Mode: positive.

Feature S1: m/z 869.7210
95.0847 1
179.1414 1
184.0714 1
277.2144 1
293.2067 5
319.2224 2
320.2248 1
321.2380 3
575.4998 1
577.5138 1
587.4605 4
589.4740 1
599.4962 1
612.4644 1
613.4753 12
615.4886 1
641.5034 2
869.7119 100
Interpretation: Ion formula probably C53H98NaO7+. Observed at 13.7 min. Collision energy 27.
Peak formulas, by exact mass: m/z 95.0847 C7H11+ | m/z 179.1414 C12H19O+ | m/z 277.2144 C18H29O2+ | m/z 293.2067 C16H30NaO3+ | m/z 319.2224 C18H32NaO3+ | m/z 321.2380 C18H34NaO3+ | m/z 587.4605 C35H64NaO5+ | m/z 599.4962 C37H68NaO4+ | m/z 613.4753 C37H66NaO5+ | m/z 869.7119 C53H98NaO7+ (precursor)

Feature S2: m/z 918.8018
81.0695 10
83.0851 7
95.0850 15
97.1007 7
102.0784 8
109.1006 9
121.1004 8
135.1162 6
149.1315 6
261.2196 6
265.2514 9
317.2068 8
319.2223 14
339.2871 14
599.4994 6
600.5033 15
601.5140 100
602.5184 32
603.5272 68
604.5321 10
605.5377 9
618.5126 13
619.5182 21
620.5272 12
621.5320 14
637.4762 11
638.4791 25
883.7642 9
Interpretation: Composition C57H106NO7+; not identified further. The selected precursor is its M+2 isotope peak. Observed at 13.7 min. Collision energy 27.

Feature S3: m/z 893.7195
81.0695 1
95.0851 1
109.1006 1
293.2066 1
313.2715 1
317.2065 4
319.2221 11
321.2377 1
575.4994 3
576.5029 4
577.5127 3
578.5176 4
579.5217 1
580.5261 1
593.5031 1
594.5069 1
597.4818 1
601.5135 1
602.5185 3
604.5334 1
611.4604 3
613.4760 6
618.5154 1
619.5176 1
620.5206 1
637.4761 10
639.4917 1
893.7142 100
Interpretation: Ion formula probably C55H98NaO7+. Observed at 13.7 min. Collision energy 27.
Peak formulas, by exact mass: m/z 81.0695 C6H9+ | m/z 95.0851 C7H11+ | m/z 109.1006 C8H13+ | m/z 293.2066 C16H30NaO3+ | m/z 313.2715 C19H37O3+ | m/z 317.2065 C18H30NaO3+ | m/z 319.2221 C18H32NaO3+ | m/z 321.2377 C18H34NaO3+ | m/z 577.5127 C35H70NaO4+ | m/z 611.4604 C37H64NaO5+ | m/z 613.4760 C37H66NaO5+ | m/z 637.4761 C39H66NaO5+ | m/z 893.7142 C55H98NaO7+ (precursor)

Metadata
Organism: Helicoverpa armigera
MS platform: Thermo Fusion Tribrid Orbitrap
Study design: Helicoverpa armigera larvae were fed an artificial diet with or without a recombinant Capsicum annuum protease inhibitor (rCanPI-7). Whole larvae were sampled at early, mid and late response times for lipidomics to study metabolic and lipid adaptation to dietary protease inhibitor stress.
Time: late response (48 h)
Medium: artificial diet
Treatment: artificial diet (control)
Material: whole larvae
Method: positive mode
Project: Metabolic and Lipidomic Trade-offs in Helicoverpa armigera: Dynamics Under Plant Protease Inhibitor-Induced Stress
